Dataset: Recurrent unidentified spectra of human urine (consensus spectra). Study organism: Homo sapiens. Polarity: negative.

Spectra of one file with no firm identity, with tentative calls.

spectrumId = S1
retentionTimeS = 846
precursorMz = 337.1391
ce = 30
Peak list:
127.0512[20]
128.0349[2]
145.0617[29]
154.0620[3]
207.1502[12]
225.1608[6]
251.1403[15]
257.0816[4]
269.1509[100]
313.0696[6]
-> Tentative formulas, best first: C16H21N2O6- (score 0.16, explains 85%). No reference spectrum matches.

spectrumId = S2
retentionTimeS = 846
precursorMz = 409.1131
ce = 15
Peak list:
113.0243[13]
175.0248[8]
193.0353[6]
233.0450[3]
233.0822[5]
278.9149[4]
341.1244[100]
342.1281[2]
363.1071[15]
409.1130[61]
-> Mass differences fit CH2O2 to 363.1071. Tentative formulas, best first: C19H21O10- (score 0.59, explains 88%). If C19H21O10-: assigned ions: 363.1071 C18H19O8-, 233.0822 C13H13O4-, 193.0353 C6H9O7-, 175.0248 C6H7O6-, 113.0243 C5H5O3-. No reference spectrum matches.

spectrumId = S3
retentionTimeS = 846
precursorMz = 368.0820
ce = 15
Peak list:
164.9272[1]
232.9148[1]
288.1244[7] <C16H18NO4- (SO3 lost)>
368.0812[100] <C16H18NO7S- (precursor)>
-> Ion formula probably C16H18NO7S-.

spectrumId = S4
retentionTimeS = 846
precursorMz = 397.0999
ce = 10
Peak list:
113.0234[1] <C5H5O3->
175.0239[1] <C6H7O6->
193.0344[1] <C6H9O7->
350.0875[1] <C13H18O11-•>
397.0991[100] <C14H21O13- (precursor)>
-> C14H21O13-; most likely C14H22O13 as [M-H]-. No structure assigned.
Possible structures for C14H22O13 [M-H]- (probability): CC(=O)OC1C(O)OC(CO)C(OC2OC(C(=O)O)C(O)C(O)C2O)C1O (26%); not listed (74%)

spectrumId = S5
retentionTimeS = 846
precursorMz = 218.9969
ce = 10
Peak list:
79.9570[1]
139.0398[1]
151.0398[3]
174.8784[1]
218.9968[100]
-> C7H7O6S-; most likely C7H8O6S as [M-H]-. No structure assigned.

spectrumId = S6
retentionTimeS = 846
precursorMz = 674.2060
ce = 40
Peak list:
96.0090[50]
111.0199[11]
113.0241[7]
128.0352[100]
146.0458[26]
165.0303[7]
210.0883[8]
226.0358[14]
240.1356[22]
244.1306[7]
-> Small ions: 128.0352 C5H6NO3-, 113.0241 C5H5O3-, 96.0090 C4H2NO2-. Tentative formulas, best first: C27H36N3O17- (score 0.11, explains 93%). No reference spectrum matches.

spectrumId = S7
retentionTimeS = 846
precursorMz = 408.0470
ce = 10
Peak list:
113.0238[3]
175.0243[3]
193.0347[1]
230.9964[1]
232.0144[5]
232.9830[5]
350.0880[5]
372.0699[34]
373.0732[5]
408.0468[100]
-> Mass differences fit HCl to 372.0699, C6H8O6 to 232.0144. No confident formula. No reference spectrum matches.

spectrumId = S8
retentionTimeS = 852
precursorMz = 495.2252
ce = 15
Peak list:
113.0241[1] <C5H5O3->
175.0246[1] <C6H7O6->
193.0352[1] <C6H9O7->
359.1352[1] <C16H23O9->
427.1218[2]
495.2238[100] <C25H35O10- (precursor)>
-> Ion formula probably C25H35O10-.

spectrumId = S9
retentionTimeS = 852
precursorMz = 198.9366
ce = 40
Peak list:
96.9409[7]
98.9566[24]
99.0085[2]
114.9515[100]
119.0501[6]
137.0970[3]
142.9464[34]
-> Likely inorganic or metal-containing ion.

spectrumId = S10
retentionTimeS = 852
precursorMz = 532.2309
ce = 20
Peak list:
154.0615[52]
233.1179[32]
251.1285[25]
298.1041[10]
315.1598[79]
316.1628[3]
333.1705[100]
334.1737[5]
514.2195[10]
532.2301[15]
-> Tentative formulas, best first: C26H34N3O9- (score 0.26, explains 97%). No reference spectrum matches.

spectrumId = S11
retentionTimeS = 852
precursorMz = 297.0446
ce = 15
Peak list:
166.9243[4]
217.0509[1] <C12H9O4- (CH4O2S lost)>
217.0871[9] <C13H13O3- (SO3 lost)>
229.0177[4] <C9H9O5S- (C4H4O lost)>
229.1446[2]
297.0441[100] <C13H13O6S- (precursor)>
-> C13H13O6S-; most likely C13H14O6S as [M-H]-. No structure assigned. A better scan would help confirm this.

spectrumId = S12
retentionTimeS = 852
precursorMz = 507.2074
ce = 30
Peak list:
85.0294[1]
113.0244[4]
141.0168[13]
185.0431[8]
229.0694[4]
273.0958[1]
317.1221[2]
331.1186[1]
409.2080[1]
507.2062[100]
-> Ion formula probably C22H35O13-. A better scan would help confirm this.

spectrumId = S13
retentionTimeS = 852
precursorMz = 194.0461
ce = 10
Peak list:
93.0344[1]
100.0039[1]
103.9313[4]
105.9467[1]
119.9260[1]
147.9211[15]
148.9185[1]
149.9368[7]
150.0560[33] <C8H8NO2- (CO2 lost)>
194.0459[100] <C9H8NO4- (precursor)>
-> [M-H]- of C9H9NO4; best candidate, uncertain: Salicyluric acid, O=C(O)CNC(=O)c1ccccc1O.
Possible structures for C9H9NO4 [M-H]- (probability): Salicyluric acid, O=C(O)CNC(=O)c1ccccc1O (56%); not listed (44%)

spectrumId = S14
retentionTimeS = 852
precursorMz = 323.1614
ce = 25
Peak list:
136.0761[100] <C8H10NO->
137.0601[8] <C8H9O2->
137.0794[6]
174.9554[3]
251.1398[2]
261.1606[15] <C15H21N2O2- (CH2O3 lost)>
263.1397[7] <C14H19N2O3- (C2H4O2 lost)>
279.1711[3]
323.1612[9] <C16H23N2O5- (precursor)>
-> C16H23N2O5-; most likely C16H24N2O5 as [M-H]-. No structure assigned.

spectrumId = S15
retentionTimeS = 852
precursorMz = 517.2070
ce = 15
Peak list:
113.0241[1] <C5H5O3->
175.0244[1] <C6H7O6->
193.0350[1] <C6H9O7->
471.0613[2]
517.2057[100] <C25H34NaO10- (precursor)>
-> Ion formula probably C25H34NaO10-. This ion alone may not settle the call.

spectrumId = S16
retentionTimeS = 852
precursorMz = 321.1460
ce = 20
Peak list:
124.0761[8] <C7H10NO->
134.0605[5] <C8H8NO->
136.0763[100] <C8H10NO->
137.0603[13] <C8H9O2->
138.0555[29] <C7H8NO2->
138.0919[8] <C8H12NO->
174.9556[29]
184.0611[34] <C8H10NO4->
259.1451[50] <C15H19N2O2- (CH2O3 lost)>
321.1437[5] <C16H21N2O5- (precursor)>
-> C16H21N2O5-; most likely C16H22N2O5 as [M-H]-. No structure assigned.

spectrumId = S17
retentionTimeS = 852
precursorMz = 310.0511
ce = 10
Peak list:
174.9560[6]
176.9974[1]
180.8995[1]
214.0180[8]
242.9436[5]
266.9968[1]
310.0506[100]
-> Ion formula probably C12H12N3O5S-.

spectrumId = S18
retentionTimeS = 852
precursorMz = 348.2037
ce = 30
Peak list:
59.0137[20] <C2H3O2->
79.9570[3]
85.0293[5] <C4H5O2->
113.0243[7] <C5H5O3->
151.0763[3]
159.1026[100] <C8H15O3->
172.1062[3]
173.1184[4] <C9H17O3->
193.0872[3]
330.1038[3]
-> Ion formula probably C16H30NO7-.

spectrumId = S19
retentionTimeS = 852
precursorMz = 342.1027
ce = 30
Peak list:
79.9573[10]
106.9807[2] <C2H3O3S->
124.0073[3] <C2H6NO3S->
130.0872[3] <C6H12NO2->
145.0617[2]
150.9944[3]
257.1511[4]
298.1121[40] <C14H20NO4S- (CO2 lost)>
324.0936[8] <C15H18NO5S- (H2O lost)>
342.1018[100] <C15H20NO6S- (precursor)>
-> Ion formula probably C15H20NO6S-.

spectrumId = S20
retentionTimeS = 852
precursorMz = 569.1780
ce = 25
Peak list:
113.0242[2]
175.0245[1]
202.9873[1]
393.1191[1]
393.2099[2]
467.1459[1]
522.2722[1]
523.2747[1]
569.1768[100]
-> Small ions: 113.0242 C5H5O3-. Tentative formulas, best first: C19H39O15P2- (score 0.21, explains 78%). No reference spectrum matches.

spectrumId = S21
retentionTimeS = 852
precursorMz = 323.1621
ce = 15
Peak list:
113.0242[6] <C5H5O3->
136.0766[100] <C8H10NO->
137.0606[11] <C8H9O2->
174.9560[21]
232.8917[3]
261.1610[90] <C15H21N2O2- (CH2O3 lost)>
279.1720[4]
279.8951[4]
305.1510[6] <C16H21N2O4- (H2O lost)>
323.1619[44] <C16H23N2O5- (precursor)>
-> C16H23N2O5-; most likely C16H24N2O5 as [M-H]-. No structure assigned.

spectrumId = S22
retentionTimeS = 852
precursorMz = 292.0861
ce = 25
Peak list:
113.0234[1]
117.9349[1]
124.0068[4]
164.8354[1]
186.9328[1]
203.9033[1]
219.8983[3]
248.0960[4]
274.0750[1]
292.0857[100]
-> Mass differences fit H2O to 274.0750, CO2 to 248.0960. No confident formula. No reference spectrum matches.

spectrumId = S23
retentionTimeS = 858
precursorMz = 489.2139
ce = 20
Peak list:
113.0238[8] <C5H5O3->
175.0242[5] <C6H7O6->
211.0971[16] <C11H15O4->
383.2227[10] <C24H31O4->
401.2331[7] <C24H33O5- (C2O4 lost)>
415.2127[6] <C24H31O6- (C2H2O3 lost)>
427.2125[3] <C25H31O6- (CH2O3 lost)>
445.2230[40] <C25H33O7- (CO2 lost)>
446.2261[3]
489.2131[100] <C26H33O9- (precursor)>
-> Ion formula probably C26H33O9-. A better scan would help confirm this.
Possible structures for C26H34O9 [M-H]- (probability): deoxylimonoic acid D-ring-lactone, CC1=C2CC(=O)OC(c3ccoc3)C2(C)CCC1C1(CO)C(CC(=O)O)OC(C)(C)C1CC(=O)O (19%); COC1(C)OC(C)(C)C2CC(=O)C3(C)C(CCC4(C)C(C5=CC(O)OC5=O)OC(=O)C5OC543)C21C (3%); not listed (78%)

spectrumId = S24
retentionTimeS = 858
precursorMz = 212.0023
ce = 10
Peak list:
79.9570[1]
132.0451[3] <C8H6NO- (SO3 lost)>
212.0021[100] <C8H6NO4S- (precursor)>
-> [M-H]- of C8H7NO4S; best candidate, uncertain: Indoxyl sulfate, O=S(=O)(O)Oc1c[nH]c2ccccc12. Class: Organic sulfuric acids and derivatives.
Possible structures for C8H7NO4S [M-H]- (probability): Indoxyl sulfate, O=S(=O)(O)Oc1c[nH]c2ccccc12 (63%); O=S(=O)(O)Oc1ccc2[nH]ccc2c1 (in silico) (3%); not listed (34%)

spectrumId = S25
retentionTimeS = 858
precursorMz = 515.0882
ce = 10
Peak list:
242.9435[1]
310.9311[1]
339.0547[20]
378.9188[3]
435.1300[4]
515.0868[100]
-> Mass differences fit SO3 to 435.1300, C6H8O6 to 339.0547. No confident formula. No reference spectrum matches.

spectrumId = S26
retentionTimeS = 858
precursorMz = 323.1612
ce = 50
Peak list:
121.0525[5]
136.0760[100] <C8H10NO->
137.0600[9] <C8H9O2->
137.0793[7]
138.0552[5] <C7H8NO2->
146.9605[3]
263.1397[3]
-> C16H23N2O5-; most likely C16H24N2O5 as [M-H]-. No structure assigned.

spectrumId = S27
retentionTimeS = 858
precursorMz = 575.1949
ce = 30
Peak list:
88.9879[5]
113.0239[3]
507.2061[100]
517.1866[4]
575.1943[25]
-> Tentative formulas, best first: C32H31O10- (score 0.50, explains 94%); C20H35N2O17- (score 0.42, explains 100%). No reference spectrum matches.

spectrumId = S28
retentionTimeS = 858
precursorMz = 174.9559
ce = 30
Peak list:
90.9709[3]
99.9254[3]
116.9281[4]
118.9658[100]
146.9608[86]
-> Reads as calcium adduct ion (CaC3H3O6-).

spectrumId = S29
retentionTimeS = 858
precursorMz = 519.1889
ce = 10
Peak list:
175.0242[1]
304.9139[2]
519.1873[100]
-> Ion formula probably C26H31O11-. A better scan would help confirm this.

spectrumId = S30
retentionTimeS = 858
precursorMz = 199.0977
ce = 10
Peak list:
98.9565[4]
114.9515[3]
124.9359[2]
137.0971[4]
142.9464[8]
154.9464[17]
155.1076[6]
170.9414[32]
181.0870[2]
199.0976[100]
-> Ion formula probably C10H15O4-.

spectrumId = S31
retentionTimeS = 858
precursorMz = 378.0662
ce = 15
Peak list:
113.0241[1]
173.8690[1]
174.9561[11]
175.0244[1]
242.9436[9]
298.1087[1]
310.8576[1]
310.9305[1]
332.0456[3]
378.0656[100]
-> Likely inorganic or metal-containing ion.

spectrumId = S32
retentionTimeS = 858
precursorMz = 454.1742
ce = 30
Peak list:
74.0243[54] <C2H4NO2->
113.0240[33] <C5H5O3->
167.0459[77] <C7H7N2O3->
206.0933[51] <C10H12N3O2->
211.0358[100] <C8H7N2O5->
250.0833[77] <C11H12N3O4->
260.1040[51] <C13H14N3O3->
325.1154[93] <C13H17N4O6->
340.0938[52] <C17H14N3O5->
454.1728[70] <C22H24N5O6- (precursor)>
-> Ion formula probably C22H24N5O6-.

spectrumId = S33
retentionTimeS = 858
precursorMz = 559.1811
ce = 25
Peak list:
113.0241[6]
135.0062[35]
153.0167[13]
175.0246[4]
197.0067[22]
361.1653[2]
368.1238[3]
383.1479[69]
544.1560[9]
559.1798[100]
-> Mass differences fit C6H8O6 to 383.1479. Small ions: 113.0241 C5H5O3-. No confident formula. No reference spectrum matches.

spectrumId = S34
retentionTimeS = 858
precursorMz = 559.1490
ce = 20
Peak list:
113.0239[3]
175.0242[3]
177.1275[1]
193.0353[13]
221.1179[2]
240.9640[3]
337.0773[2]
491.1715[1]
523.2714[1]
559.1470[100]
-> Tentative formulas, best first: C28H31O8S2- (score 0.18, explains 92%). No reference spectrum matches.
